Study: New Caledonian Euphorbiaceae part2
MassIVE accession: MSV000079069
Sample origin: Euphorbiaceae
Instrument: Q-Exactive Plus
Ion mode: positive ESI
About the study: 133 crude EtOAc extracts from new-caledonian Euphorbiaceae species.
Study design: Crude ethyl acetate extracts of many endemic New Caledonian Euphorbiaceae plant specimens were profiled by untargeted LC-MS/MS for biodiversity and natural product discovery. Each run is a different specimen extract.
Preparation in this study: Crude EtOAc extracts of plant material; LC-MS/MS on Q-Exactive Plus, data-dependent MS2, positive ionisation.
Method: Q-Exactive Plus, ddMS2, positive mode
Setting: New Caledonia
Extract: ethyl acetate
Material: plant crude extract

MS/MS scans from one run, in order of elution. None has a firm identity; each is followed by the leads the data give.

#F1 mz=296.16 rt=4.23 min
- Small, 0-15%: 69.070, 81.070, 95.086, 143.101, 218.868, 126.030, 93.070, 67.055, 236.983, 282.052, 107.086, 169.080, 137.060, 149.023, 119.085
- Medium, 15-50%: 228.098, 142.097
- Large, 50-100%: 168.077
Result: By mass alone: 168.077 C7H10N3O2+, 142.097 C6H12N3O+, 95.086 C7H11+, 81.070 C6H9+, 69.070 C5H9+.

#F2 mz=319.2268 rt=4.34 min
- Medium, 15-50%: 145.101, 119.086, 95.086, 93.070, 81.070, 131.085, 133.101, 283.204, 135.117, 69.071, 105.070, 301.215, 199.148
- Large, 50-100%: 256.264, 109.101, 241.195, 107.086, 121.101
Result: By mass alone: 145.101 C11H13+, 131.085 C10H11+, 119.086 C9H11+, 109.101 C8H13+, 107.086 C8H11+, 105.070 C8H9+, 95.086 C7H11+, 93.070 C7H9+, 81.070 C6H9+, 69.071 C5H9+.

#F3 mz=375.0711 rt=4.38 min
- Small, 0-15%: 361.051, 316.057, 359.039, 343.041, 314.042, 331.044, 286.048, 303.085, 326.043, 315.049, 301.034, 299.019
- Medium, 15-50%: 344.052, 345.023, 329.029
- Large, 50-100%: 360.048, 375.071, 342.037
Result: No confident match or formula.

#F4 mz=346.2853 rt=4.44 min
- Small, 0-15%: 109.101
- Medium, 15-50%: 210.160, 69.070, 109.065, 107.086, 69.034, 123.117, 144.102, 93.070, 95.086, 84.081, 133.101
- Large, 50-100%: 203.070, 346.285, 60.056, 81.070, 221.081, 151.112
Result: By mass alone: 151.112 C10H15O+, 144.102 C7H14NO2+, 123.117 C9H15+, 109.101 C8H13+, 109.065 C7H9O+, 107.086 C8H11+, 95.086 C7H11+, 93.070 C7H9+, 84.081 C5H10N+, 81.070 C6H9+, 69.070 C5H9+. Possible markers: 84.081 (lysine or pipecolate immonium).

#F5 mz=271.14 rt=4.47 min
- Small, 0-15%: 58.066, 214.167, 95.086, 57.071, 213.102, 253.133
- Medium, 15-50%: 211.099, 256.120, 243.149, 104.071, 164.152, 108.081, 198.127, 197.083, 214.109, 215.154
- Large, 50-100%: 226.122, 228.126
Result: By mass alone: 108.081 C7H10N+, 104.071 C4H10NO2+, 95.086 C7H11+, 58.066 C3H8N+, 57.071 C4H9+.

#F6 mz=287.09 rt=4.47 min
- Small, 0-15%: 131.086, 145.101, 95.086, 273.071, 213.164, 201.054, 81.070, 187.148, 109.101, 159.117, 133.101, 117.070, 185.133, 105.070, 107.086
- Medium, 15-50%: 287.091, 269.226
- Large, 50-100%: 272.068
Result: By mass alone: 159.117 C12H15+, 145.101 C11H13+, 131.086 C10H11+, 117.070 C9H9+, 109.101 C8H13+, 107.086 C8H11+, 105.070 C8H9+, 95.086 C7H11+, 81.070 C6H9+.

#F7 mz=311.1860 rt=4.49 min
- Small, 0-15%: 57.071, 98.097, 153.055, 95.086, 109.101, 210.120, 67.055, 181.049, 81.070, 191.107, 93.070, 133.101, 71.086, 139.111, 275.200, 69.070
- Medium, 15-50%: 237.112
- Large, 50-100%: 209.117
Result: By mass alone: 153.055 C8H9O3+, 109.101 C8H13+, 98.097 C6H12N+, 95.086 C7H11+, 67.055 C5H7+, 57.071 C4H9+.

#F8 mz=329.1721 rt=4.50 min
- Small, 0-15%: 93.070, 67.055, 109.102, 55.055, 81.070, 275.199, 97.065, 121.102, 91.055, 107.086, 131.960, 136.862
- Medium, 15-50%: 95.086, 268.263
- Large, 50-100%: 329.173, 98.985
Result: By mass alone: 109.102 C8H13+, 107.086 C8H11+, 97.065 C6H9O+, 95.086 C7H11+, 93.070 C7H9+, 91.055 C7H7+, 81.070 C6H9+, 55.055 C4H7+.

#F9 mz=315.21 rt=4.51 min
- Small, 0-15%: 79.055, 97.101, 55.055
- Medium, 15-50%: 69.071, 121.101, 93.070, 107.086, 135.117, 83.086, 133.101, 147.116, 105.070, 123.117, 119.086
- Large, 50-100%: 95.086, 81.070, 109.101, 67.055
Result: By mass alone: 123.117 C9H15+, 119.086 C9H11+, 109.101 C8H13+, 107.086 C8H11+, 105.070 C8H9+, 97.101 C7H13+, 95.086 C7H11+, 93.070 C7H9+, 83.086 C6H11+, 81.070 C6H9+, 79.055 C6H7+, 69.071 C5H9+, 67.055 C5H7+.

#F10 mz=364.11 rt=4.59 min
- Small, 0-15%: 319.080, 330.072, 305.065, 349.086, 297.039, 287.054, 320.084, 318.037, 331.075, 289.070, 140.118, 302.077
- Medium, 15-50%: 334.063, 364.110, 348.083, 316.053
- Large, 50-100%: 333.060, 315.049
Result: Tentative composition C18H19O8+. What was isolated is the M+1 isotope of that ion.

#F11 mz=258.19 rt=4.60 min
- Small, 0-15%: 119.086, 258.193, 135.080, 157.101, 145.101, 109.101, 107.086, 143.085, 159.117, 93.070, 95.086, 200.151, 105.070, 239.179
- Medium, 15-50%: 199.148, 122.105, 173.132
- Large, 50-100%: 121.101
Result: By mass alone: 109.101 C8H13+, 95.086 C7H11+.

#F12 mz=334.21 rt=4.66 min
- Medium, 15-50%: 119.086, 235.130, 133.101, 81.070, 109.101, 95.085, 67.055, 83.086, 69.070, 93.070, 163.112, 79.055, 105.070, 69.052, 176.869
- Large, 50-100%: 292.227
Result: By mass alone: 163.112 C11H15O+, 119.086 C9H11+, 109.101 C8H13+, 105.070 C8H9+, 95.085 C7H11+, 93.070 C7H9+, 83.086 C6H11+, 81.070 C6H9+, 79.055 C6H7+, 69.070 C5H9+, 67.055 C5H7+.

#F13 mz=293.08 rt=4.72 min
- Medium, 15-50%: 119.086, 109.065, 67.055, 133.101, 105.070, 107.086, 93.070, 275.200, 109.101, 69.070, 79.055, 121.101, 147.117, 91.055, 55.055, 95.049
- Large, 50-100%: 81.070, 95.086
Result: By mass alone: 119.086 C9H11+, 109.101 C8H13+, 109.065 C7H9O+, 107.086 C8H11+, 105.070 C8H9+, 95.086 C7H11+, 95.049 C6H7O+, 93.070 C7H9+, 91.055 C7H7+, 81.070 C6H9+, 79.055 C6H7+, 69.070 C5H9+, 67.055 C5H7+, 55.055 C4H7+. Possible markers: 91.055 (benzyl or tropylium).

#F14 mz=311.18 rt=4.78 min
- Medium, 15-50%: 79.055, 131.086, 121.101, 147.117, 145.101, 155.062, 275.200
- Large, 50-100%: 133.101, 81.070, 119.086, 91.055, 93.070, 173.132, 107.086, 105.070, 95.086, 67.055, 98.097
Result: By mass alone: 173.132 C13H17+, 147.117 C11H15+, 131.086 C10H11+, 119.086 C9H11+, 107.086 C8H11+, 105.070 C8H9+, 98.097 C6H12N+, 95.086 C7H11+, 93.070 C7H9+, 91.055 C7H7+, 81.070 C6H9+, 79.055 C6H7+, 67.055 C5H7+. Possible markers: 91.055 (benzyl or tropylium).

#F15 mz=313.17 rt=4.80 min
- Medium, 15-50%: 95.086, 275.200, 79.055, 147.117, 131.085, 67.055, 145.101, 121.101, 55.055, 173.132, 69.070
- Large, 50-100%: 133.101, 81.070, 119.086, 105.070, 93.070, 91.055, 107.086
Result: By mass alone: 173.132 C13H17+, 147.117 C11H15+, 145.101 C11H13+, 131.085 C10H11+, 119.086 C9H11+, 107.086 C8H11+, 105.070 C8H9+, 95.086 C7H11+, 93.070 C7H9+, 91.055 C7H7+, 81.070 C6H9+, 79.055 C6H7+, 69.070 C5H9+, 67.055 C5H7+. Possible markers: 91.055 (benzyl or tropylium).

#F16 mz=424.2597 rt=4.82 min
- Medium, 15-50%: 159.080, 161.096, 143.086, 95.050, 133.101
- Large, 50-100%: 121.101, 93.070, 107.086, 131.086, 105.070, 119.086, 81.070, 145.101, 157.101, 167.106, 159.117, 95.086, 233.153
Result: By mass alone: 159.117 C12H15+, 157.101 C12H13+, 145.101 C11H13+, 143.086 C11H11+, 131.086 C10H11+, 119.086 C9H11+, 107.086 C8H11+, 105.070 C8H9+, 95.086 C7H11+, 95.050 C6H7O+, 93.070 C7H9+, 81.070 C6H9+.

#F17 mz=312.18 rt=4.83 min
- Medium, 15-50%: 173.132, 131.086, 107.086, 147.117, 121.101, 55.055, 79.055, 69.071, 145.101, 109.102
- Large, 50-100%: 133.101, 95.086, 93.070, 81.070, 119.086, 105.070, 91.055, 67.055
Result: By mass alone: 173.132 C13H17+, 147.117 C11H15+, 145.101 C11H13+, 131.086 C10H11+, 119.086 C9H11+, 109.102 C8H13+, 107.086 C8H11+, 105.070 C8H9+, 95.086 C7H11+, 93.070 C7H9+, 91.055 C7H7+, 81.070 C6H9+, 79.055 C6H7+, 69.071 C5H9+, 67.055 C5H7+. Possible markers: 91.055 (benzyl or tropylium).

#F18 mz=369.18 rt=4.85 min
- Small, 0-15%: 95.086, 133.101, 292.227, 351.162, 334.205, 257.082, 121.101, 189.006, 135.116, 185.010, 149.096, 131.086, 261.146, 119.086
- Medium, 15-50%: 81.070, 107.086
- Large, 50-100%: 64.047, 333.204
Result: By mass alone: 131.086 C10H11+, 119.086 C9H11+, 107.086 C8H11+, 95.086 C7H11+, 81.070 C6H9+.

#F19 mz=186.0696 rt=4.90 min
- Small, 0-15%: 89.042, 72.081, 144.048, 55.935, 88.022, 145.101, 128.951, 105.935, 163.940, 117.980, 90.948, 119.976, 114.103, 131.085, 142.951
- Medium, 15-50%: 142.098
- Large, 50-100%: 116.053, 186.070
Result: By mass alone: 72.081 C4H10N+.

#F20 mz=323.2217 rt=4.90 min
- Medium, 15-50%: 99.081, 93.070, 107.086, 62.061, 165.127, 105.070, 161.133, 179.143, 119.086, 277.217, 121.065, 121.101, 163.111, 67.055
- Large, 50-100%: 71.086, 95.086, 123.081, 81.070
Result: By mass alone: 165.127 C11H17O+, 161.133 C12H17+, 123.081 C8H11O+, 121.065 C8H9O+, 119.086 C9H11+, 107.086 C8H11+, 105.070 C8H9+, 99.081 C6H11O+, 95.086 C7H11+, 93.070 C7H9+, 81.070 C6H9+, 71.086 C5H11+, 67.055 C5H7+, 62.061 C2H8NO+.

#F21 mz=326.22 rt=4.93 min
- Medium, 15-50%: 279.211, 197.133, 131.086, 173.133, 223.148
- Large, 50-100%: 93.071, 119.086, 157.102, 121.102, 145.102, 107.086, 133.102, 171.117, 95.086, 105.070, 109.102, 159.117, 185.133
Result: By mass alone: 173.133 C13H17+, 171.117 C13H15+, 159.117 C12H15+, 157.102 C12H13+, 145.102 C11H13+, 131.086 C10H11+, 119.086 C9H11+, 109.102 C8H13+, 107.086 C8H11+, 105.070 C8H9+, 95.086 C7H11+, 93.071 C7H9+.

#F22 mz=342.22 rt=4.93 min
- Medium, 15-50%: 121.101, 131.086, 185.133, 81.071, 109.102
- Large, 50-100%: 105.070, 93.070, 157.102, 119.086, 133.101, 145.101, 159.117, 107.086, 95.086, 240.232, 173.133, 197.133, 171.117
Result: By mass alone: 173.133 C13H17+, 171.117 C13H15+, 159.117 C12H15+, 157.102 C12H13+, 145.101 C11H13+, 131.086 C10H11+, 119.086 C9H11+, 109.102 C8H13+, 107.086 C8H11+, 105.070 C8H9+, 95.086 C7H11+, 93.070 C7H9+, 81.071 C6H9+.

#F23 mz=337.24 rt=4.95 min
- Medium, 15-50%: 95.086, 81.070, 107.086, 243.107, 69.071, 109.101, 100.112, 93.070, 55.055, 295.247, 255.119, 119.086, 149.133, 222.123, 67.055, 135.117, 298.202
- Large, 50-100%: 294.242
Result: By mass alone: 119.086 C9H11+, 109.101 C8H13+, 107.086 C8H11+, 100.112 C6H14N+, 95.086 C7H11+, 93.070 C7H9+, 81.070 C6H9+, 69.071 C5H9+, 55.055 C4H7+.

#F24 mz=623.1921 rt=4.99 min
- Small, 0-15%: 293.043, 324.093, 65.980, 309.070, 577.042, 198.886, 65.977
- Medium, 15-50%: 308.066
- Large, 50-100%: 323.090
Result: Not annotated.

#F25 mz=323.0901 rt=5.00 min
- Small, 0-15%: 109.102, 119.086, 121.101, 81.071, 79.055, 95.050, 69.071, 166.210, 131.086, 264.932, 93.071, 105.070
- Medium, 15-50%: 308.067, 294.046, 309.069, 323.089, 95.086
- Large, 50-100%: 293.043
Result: By mass alone: 109.102 C8H13+, 95.086 C7H11+.
